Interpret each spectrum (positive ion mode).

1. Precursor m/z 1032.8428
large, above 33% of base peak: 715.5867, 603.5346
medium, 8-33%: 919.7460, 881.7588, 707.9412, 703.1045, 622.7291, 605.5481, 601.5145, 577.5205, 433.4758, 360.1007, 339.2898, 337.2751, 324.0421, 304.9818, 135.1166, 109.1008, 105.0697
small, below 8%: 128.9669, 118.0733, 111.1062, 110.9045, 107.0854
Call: Low-mass fragments fit 109.1008 C8H13+, 107.0854 C8H11+, 105.0697 C8H9+. RT 10.1 min. CE 35.

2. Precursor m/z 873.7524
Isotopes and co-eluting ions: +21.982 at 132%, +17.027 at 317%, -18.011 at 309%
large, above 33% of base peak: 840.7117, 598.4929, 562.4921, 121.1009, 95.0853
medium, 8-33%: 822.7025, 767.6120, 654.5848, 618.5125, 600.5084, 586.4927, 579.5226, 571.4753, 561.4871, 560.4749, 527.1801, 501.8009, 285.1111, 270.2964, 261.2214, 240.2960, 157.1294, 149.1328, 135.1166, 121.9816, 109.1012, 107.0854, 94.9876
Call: Low-mass fragments fit 149.1328 C11H17+, 109.1012 C8H13+, 107.0854 C8H11+, 95.0853 C7H11+. RT 9.9 min. CE 35.

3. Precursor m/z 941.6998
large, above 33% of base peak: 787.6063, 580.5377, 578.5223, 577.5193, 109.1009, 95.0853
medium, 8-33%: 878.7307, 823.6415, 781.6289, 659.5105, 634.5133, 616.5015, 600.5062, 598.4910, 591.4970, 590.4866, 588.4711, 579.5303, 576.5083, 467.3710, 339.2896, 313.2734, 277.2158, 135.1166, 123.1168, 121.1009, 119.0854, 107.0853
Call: Low-mass fragments fit 123.1168 C9H15+, 119.0854 C9H11+, 109.1009 C8H13+, 107.0853 C8H11+, 95.0853 C7H11+. The spectrum may be mixed. RT 9.7 min. CE 35.

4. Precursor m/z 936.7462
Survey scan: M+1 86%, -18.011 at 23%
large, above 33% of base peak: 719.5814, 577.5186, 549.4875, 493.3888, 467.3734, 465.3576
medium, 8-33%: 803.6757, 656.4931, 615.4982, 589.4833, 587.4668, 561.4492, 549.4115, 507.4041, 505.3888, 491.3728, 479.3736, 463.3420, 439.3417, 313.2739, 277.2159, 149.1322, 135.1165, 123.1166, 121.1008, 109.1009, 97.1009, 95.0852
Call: Low-mass fragments fit 149.1322 C11H17+, 123.1166 C9H15+, 109.1009 C8H13+, 97.1009 C7H13+, 95.0852 C7H11+. RT 9.7 min. CE 35.

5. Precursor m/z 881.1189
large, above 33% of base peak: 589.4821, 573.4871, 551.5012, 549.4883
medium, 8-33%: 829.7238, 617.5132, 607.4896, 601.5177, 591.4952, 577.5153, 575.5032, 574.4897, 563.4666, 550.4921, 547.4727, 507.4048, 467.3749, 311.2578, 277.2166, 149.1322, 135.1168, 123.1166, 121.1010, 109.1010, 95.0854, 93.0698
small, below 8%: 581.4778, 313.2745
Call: Low-mass fragments fit 149.1322 C11H17+, 123.1166 C9H15+, 109.1010 C8H13+, 95.0854 C7H11+, 93.0698 C7H9+. The spectrum may be mixed. RT 10.1 min. CE 35.

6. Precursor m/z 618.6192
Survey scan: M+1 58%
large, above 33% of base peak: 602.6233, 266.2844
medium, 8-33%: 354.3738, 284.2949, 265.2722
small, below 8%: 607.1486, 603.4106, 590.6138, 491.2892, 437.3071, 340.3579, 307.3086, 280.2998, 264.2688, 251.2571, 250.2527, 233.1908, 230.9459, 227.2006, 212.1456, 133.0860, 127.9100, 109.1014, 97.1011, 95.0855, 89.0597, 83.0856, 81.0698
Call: Best ion formula, uncertain: C41H80NO2+. Estimated probability 0.59. RT 10.2 min. CE 35.
Annotated peaks: 264.2688 C18H34N+; 266.2844 C18H36N+; 280.2998 C19H38N+; 284.2949 C18H38NO+; 354.3738 C23H48NO+

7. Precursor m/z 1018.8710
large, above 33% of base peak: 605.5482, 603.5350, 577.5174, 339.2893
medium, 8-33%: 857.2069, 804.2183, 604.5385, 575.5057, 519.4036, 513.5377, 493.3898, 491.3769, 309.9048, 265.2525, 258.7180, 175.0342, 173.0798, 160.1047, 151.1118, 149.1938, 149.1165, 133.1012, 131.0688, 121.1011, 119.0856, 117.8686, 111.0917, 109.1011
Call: Low-mass fragments fit 151.1118 C10H15O+, 149.1165 C7H17O3+, 119.0856 C9H11+, 111.0917 C6H11N2+, 109.1011 C8H13+. RT 10.2 min. CE 35.

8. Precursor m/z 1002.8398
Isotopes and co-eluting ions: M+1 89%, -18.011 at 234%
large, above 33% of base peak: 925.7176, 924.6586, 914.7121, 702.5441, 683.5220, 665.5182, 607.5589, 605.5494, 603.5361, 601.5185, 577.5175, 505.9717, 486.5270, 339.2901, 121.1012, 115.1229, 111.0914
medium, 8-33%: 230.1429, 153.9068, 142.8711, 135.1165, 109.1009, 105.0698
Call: Low-mass fragments fit 115.1229 C6H15N2+, 111.0914 C6H11N2+, 109.1009 C8H13+, 105.0698 C8H9+. RT 10.2 min. CE 35.

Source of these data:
Organism: Homo sapiens
Mass spectrometer: Obitrap ID-X Tribrid
This injection: time: 872 days post-mortem; decomposition stage: Skeletonised; method: reversed-phase C18, positive ESI, lipidomics; material: tibial bone; clinical group: deceased body donor
Data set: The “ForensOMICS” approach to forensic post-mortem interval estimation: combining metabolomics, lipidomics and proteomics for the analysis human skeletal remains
